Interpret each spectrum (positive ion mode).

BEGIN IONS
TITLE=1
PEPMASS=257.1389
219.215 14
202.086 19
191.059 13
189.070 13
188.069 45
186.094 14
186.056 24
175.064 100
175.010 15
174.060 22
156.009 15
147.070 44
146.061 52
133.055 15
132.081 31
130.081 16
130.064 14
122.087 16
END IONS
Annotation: Fragments with one fitting formula: 132.081 C9H10N+. No formula scored well. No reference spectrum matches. tR 683 s.

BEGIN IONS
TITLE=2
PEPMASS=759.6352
757.576 7
663.637 4
517.557 4
503.294 4
497.407 4 C25H58N2O5P+
478.739 5
478.330 4 C24H49NO6P+
340.333 4
307.107 6
287.136 5 C9H24N2O6P+
286.177 5 C11H29NO5P+
185.074 7
184.073 100 C5H15NO4P+
139.099 4
134.088 5
124.999 12
70.063 4
47.930 4
END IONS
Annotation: Probably SM 38:1;O2, C43H87N2O6P, as [M+H]+. (p = 0.81). tR 558 s.

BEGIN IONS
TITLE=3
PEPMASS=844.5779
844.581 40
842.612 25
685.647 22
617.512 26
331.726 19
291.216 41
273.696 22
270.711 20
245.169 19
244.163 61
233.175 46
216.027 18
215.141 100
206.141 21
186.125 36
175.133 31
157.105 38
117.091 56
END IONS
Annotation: No formula scored well. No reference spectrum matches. tR 629 s.

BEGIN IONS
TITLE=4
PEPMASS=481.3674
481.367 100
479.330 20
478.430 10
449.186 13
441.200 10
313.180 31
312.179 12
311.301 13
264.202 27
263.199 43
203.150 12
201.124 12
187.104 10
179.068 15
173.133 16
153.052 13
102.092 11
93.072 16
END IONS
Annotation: Fragments with one fitting formula: 173.133 C13H17+, 102.092 C5H12NO+. No formula scored well. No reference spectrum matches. tR 651 s.

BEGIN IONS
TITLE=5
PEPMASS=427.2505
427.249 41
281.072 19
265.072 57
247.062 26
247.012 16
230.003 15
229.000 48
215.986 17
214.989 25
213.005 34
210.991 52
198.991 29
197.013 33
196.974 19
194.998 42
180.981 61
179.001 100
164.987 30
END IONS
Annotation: No formula scored well. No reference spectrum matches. tR 590 s.

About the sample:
Mass spectrometer: maXis
Study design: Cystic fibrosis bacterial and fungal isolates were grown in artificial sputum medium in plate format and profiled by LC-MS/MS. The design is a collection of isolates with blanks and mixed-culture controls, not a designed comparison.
Run type: blank
Data set: CF Strains ASM Media
Tags: Cystic Fibrosis, isolates, pathogen
